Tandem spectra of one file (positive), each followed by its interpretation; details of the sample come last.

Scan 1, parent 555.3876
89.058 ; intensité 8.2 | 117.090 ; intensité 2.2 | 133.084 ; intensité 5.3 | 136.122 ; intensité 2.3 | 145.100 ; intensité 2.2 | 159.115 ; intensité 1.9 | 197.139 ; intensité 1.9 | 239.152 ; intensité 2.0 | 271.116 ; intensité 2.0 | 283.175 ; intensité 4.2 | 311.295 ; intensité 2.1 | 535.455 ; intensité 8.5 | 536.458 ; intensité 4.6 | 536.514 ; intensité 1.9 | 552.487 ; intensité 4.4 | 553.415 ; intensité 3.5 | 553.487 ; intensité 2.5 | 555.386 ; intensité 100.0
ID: Ion formula C29H56NaO8+; adduct and structure open. Another ion of the same compound would help confirm this. Eluted at 8.5 min.

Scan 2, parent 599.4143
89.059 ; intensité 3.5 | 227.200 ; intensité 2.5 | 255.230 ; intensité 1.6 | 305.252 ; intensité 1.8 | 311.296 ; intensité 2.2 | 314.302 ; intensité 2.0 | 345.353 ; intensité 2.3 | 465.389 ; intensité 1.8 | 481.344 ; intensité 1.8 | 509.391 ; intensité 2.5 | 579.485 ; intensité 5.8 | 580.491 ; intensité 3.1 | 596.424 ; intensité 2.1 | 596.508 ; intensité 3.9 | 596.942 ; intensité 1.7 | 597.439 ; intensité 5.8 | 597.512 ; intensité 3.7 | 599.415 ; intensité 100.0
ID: Ion formula probably C33H59O9+. Eluted at 8.5 min.

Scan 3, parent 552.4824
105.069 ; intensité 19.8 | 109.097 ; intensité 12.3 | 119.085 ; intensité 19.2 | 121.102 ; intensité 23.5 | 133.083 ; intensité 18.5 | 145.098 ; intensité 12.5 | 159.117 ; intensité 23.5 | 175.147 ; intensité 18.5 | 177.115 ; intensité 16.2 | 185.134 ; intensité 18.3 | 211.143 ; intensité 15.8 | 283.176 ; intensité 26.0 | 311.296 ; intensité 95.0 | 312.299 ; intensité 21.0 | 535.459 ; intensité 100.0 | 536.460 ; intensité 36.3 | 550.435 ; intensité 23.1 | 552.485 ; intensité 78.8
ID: Ion formula probably C30H66NO7+. A better scan would help confirm this. Eluted at 8.5 min.

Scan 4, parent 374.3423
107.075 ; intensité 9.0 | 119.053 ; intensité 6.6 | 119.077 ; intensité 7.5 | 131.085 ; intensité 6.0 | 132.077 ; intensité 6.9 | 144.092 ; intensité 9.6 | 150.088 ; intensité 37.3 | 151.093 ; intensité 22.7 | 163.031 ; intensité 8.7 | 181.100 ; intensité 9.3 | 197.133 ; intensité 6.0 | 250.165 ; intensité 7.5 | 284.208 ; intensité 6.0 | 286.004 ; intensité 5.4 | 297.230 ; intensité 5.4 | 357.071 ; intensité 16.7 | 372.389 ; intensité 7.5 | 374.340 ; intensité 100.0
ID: Ion formula probably C25H44NO+. A better scan would help confirm this. Eluted at 8.5 min.

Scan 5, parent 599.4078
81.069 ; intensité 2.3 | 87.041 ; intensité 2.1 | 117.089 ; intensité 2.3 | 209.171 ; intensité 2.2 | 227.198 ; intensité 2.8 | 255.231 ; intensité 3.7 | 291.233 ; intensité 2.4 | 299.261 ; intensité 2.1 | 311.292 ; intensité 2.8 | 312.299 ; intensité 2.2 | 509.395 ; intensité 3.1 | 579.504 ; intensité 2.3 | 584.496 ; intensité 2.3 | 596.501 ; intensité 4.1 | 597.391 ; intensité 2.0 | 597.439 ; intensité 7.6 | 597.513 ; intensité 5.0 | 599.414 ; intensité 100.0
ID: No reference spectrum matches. No formula scored well. Small ions: 81.069 C6H9+. Eluted at 8.5 min.

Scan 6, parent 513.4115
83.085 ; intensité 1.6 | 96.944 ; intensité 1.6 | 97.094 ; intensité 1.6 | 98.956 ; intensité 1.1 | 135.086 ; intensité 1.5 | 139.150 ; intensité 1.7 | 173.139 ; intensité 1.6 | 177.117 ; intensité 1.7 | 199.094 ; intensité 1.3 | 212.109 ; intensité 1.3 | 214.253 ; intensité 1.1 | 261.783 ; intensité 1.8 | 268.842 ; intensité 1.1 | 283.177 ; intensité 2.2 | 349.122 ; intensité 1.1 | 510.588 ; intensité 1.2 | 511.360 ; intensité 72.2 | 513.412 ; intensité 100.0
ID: Ion formula probably C28H58NaO6+. Another ion of the same compound would help confirm this. Eluted at 8.6 min.

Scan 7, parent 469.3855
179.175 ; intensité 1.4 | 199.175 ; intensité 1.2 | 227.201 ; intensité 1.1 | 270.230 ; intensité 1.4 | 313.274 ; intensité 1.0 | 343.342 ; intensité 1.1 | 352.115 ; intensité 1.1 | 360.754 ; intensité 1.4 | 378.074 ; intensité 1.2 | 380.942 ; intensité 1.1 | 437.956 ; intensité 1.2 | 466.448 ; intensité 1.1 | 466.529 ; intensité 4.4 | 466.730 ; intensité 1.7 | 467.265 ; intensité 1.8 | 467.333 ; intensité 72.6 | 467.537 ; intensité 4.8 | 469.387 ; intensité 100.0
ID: Ion formula probably C26H54NaO5+. Another ion of the same compound would help confirm this. Eluted at 8.6 min.

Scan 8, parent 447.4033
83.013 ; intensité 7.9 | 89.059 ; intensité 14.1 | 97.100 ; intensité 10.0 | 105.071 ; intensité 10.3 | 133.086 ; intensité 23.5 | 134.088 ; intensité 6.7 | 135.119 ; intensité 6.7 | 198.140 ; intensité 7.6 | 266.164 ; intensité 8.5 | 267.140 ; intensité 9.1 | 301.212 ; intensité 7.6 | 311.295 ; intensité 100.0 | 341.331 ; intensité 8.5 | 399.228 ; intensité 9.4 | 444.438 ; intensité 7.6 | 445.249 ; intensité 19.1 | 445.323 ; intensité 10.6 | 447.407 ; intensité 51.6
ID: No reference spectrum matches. No formula scored well. Small ions: 97.100 C7H13+, 89.059 C4H9O2+, 83.013 C4H3O2+. Eluted at 8.6 min.

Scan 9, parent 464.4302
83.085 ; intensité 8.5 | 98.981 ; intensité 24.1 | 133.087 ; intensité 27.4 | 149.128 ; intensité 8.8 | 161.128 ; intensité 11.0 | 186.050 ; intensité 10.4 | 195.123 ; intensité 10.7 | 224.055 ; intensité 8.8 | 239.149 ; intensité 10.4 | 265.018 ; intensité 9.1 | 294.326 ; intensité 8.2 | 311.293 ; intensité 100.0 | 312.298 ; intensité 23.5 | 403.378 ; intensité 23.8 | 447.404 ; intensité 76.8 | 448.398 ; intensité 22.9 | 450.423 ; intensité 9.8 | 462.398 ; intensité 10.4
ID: Ion formula probably C26H58NO5+. A better scan would help confirm this. Much of the strong signal is not assigned to this ion. Eluted at 8.6 min.

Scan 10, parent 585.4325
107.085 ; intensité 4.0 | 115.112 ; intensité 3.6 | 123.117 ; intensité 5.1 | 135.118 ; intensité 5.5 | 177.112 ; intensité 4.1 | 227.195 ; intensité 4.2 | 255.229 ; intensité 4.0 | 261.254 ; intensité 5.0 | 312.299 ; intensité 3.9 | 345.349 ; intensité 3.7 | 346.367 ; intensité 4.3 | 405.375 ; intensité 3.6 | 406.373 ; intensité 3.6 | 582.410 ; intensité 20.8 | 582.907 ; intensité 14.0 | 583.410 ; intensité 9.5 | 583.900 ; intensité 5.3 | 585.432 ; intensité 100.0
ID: Ion formula probably C40H57O3+. A better scan would help confirm this. Eluted at 8.6 min.

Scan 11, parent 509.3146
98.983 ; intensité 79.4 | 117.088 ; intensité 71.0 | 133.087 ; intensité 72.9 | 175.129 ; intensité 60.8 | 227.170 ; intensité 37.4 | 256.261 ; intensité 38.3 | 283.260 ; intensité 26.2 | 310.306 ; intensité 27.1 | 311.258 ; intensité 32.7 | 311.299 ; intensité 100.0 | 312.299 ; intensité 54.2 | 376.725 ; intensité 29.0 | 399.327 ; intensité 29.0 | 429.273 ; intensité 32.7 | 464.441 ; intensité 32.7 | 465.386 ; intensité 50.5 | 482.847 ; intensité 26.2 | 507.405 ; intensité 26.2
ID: Ion formula probably C30H47NaO3P+. Another ion of the same compound would help confirm this. Eluted at 8.6 min.

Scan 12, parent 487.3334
141.007 ; intensité 4.3 | 187.049 ; intensité 5.5 | 201.063 ; intensité 4.8 | 259.174 ; intensité 5.1 | 263.087 ; intensité 19.4 | 274.259 ; intensité 4.5 | 293.311 ; intensité 6.3 | 311.306 ; intensité 4.9 | 319.143 ; intensité 17.9 "C18H24O3P+" | 375.208 ; intensité 72.6 "C22H32O3P+" | 376.212 ; intensité 16.9 | 431.270 ; intensité 50.3 "C26H40O3P+" | 432.275 ; intensité 19.7 | 433.094 ; intensité 5.2 | 433.238 ; intensité 5.5 | 485.086 ; intensité 6.7 | 485.383 ; intensité 6.4 | 487.336 ; intensité 100.0 "C30H48O3P+ precursor"
ID: Ion formula probably C30H48O3P+. (p = 0.58). Eluted at 8.6 min.

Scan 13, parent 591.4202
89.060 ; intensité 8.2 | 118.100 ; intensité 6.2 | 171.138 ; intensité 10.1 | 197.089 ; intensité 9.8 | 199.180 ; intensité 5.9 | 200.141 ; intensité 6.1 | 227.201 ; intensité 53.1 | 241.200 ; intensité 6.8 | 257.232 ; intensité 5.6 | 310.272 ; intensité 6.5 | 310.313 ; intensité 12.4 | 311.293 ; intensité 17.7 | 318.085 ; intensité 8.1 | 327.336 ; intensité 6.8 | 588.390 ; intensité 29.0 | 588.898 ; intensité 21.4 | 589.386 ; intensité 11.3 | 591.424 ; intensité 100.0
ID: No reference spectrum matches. No formula scored well. Small ions: 171.138 C10H19O2+, 89.060 C4H9O2+. Possible markers: 89.060 (polyethylene glycol unit). Eluted at 8.6 min.

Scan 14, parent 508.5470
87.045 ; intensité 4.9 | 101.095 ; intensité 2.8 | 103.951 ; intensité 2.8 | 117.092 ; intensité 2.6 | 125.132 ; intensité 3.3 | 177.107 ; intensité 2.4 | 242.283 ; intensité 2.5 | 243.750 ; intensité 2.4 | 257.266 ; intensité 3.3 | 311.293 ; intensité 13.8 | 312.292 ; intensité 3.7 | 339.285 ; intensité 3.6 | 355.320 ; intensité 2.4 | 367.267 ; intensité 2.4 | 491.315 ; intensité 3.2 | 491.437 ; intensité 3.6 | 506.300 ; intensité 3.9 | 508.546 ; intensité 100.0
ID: Ion formula probably C34H70NO+. A better scan would help confirm this. Eluted at 8.6 min.

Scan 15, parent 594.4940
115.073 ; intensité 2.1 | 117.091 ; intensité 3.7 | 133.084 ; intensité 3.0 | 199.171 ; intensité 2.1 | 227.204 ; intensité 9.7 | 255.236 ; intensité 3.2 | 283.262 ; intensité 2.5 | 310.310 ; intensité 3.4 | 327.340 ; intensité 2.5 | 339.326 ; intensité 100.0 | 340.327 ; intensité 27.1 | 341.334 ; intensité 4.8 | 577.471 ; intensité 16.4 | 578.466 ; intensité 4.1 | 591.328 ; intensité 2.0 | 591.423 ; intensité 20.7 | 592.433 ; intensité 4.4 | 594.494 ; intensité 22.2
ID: Ion formula probably C32H68NO8+. Another ion of the same compound would help confirm this. Much of the strong signal is not assigned to this ion. Eluted at 8.7 min.

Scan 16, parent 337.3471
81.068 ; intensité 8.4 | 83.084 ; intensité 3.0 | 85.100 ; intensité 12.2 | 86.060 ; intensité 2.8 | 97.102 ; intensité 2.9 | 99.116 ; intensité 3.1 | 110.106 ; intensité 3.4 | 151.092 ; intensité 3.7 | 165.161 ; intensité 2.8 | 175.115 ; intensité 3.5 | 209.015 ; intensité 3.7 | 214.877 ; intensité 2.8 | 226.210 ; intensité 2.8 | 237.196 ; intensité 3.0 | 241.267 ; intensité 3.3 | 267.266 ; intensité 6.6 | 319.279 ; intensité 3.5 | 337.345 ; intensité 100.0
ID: Ion formula probably C23H45O+. A better scan would help confirm this. Eluted at 8.7 min.

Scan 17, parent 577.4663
89.059 ; intensité 4.7 | 117.089 ; intensité 9.9 | 163.146 ; intensité 4.4 | 227.200 ; intensité 30.5 "C14H27O2+" | 228.206 ; intensité 5.3 | 255.232 ; intensité 4.9 "C16H31O2+" | 279.226 ; intensité 6.2 | 339.325 ; intensité 100.0 "C22H43O2+" | 340.334 ; intensité 21.0 | 541.469 ; intensité 5.4 | 557.452 ; intensité 14.9 | 558.459 ; intensité 5.8 | 559.466 ; intensité 8.2 | 560.472 ; intensité 8.5 | 574.460 ; intensité 4.3 | 575.393 ; intensité 4.4 | 575.464 ; intensité 6.5 | 577.469 ; intensité 8.9
ID: C32H65O8+; most likely C32H64O8 as [M+H]+. No structure assigned. (p = 0.90). Eluted at 8.7 min.
Structure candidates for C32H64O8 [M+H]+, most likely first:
0.19 CCCCCCCCCCCCCCCCCC(=O)OCCCCOCCOCCOCCOCCOCCO
0.13 CCCCCCCCCCCCCCCCCCCC(=O)OCCOCCOCCOCCOCCOCCO (in silico)
0.03 CCCCCCCCC=CCCCCCCCCOCCOCCOCCOCCOCCOCCOCCO
0.65 not listed

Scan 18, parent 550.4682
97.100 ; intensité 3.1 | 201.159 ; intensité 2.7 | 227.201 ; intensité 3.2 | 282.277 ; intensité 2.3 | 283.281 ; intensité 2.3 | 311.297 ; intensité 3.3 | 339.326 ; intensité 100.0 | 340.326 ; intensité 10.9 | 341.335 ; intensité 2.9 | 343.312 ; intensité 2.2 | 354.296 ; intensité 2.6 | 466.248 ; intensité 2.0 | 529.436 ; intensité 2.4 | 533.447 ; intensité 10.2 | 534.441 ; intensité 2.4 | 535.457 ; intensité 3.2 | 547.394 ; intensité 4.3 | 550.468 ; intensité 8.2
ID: C30H64NO7+; most likely C30H60O7 as [M+NH4]+. No structure assigned. Much of the strong signal is not assigned to this ion. Eluted at 8.7 min.

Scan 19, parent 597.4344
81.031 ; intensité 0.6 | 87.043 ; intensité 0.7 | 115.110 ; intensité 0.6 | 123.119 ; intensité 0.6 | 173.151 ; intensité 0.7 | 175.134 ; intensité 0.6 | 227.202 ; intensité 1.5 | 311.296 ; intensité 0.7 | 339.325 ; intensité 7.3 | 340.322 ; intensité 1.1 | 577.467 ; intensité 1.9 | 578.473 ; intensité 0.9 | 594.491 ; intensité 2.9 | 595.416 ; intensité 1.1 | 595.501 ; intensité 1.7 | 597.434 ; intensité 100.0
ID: Ion formula probably C32H62NaO8+. Another ion of the same compound would help confirm this. Eluted at 8.7 min.

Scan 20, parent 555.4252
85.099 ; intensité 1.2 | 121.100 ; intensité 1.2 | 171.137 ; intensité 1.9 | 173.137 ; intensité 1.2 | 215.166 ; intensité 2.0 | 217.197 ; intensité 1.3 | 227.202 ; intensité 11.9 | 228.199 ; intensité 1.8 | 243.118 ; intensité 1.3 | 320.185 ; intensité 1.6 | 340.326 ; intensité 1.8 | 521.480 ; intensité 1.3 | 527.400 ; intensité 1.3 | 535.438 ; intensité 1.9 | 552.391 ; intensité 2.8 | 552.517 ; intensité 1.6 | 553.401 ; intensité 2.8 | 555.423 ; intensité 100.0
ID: Ion formula probably C30H60NaO7+. A better scan would help confirm this. Eluted at 8.7 min.

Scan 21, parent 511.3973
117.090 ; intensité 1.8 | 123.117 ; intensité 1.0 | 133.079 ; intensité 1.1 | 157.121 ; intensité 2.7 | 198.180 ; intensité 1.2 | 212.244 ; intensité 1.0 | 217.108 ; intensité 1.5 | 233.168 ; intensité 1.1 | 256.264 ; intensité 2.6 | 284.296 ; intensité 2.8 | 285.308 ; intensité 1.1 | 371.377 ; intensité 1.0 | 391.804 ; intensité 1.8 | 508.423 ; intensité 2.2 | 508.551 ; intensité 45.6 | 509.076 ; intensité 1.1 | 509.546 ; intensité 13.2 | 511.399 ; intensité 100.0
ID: Ion formula probably C28H56NaO6+. A better scan would help confirm this. Eluted at 8.7 min.

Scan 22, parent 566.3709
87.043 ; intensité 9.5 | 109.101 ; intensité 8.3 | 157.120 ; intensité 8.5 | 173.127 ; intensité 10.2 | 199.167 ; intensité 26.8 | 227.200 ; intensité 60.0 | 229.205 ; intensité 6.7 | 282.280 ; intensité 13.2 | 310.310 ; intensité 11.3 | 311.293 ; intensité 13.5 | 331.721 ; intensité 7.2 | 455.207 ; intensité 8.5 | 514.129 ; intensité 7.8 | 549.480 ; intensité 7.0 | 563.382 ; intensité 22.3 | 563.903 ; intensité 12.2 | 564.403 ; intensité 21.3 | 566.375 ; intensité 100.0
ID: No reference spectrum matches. No formula scored well. Small ions: 109.101 C8H13+, 87.043 C4H7O2+. Eluted at 8.7 min.

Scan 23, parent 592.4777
115.109 ; intensité 2.4 | 171.137 ; intensité 7.2 "C10H19O2+" | 173.154 ; intensité 2.1 | 175.133 ; intensité 1.8 | 199.127 ; intensité 1.7 | 199.169 ; intensité 78.2 "C12H23O2+" | 200.172 ; intensité 10.8 | 201.174 ; intensité 1.5 | 227.201 ; intensité 100.0 "C14H27O2+" | 228.204 ; intensité 16.2 | 233.175 ; intensité 2.8 | 255.231 ; intensité 7.8 "C16H31O2+" | 311.298 ; intensité 4.3 | 312.297 ; intensité 1.7 | 339.326 ; intensité 7.8 "C22H43O2+" | 340.324 ; intensité 2.3 | 575.455 ; intensité 4.4 | 592.478 ; intensité 50.0 "C32H66NO8+ precursor"
ID: Ion formula probably C32H66NO8+. Another ion of the same compound would help confirm this. (p = 0.87). Eluted at 8.7 min.

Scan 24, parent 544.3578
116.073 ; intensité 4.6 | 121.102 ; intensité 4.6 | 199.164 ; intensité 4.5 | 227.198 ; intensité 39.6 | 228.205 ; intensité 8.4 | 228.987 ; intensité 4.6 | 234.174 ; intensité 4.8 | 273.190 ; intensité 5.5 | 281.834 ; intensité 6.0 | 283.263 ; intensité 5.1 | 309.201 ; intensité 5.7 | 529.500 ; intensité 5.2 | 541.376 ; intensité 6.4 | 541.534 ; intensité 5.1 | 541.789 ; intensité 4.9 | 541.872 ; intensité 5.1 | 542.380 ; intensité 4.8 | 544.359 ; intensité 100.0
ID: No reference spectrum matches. No formula scored well. Small ions: 121.102 C9H13+. Eluted at 8.7 min.

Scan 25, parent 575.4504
87.044 ; intensité 2.9 | 117.053 ; intensité 2.9 | 171.138 ; intensité 71.9 "C10H19O2+" | 172.140 ; intensité 10.8 | 199.169 ; intensité 94.5 "C12H23O2+" | 200.169 ; intensité 4.5 | 201.170 ; intensité 3.5 | 219.214 ; intensité 3.1 | 227.199 ; intensité 100.0 "C14H27O2+" | 228.204 ; intensité 16.1 | 229.212 ; intensité 4.3 | 255.180 ; intensité 2.9 | 255.232 ; intensité 70.4 "C16H31O2+" | 256.235 ; intensité 10.4 | 279.227 ; intensité 3.0 | 339.331 ; intensité 3.4 | 557.466 ; intensité 2.9 | 559.470 ; intensité 9.1
ID: Ion formula probably C32H63O8+. (p = 0.64). Eluted at 8.8 min.
Structure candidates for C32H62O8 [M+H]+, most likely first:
0.16 CCCCCCCCCCCCCC(=O)OCCOCCOCCOCCOCCOC(=O)CCCCCCC (in silico)
0.84 not listed

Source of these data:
Sample origin: Homo sapiens
MS platform: maXis
Preparation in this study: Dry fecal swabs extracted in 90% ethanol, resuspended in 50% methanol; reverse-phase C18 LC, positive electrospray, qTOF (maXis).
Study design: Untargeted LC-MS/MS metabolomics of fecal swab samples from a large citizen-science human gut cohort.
Material: feces
Extract: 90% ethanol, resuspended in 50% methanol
Clinical group: unhealthy (not otherwise specified)
Study: AmericanGut3K dataset
Accession: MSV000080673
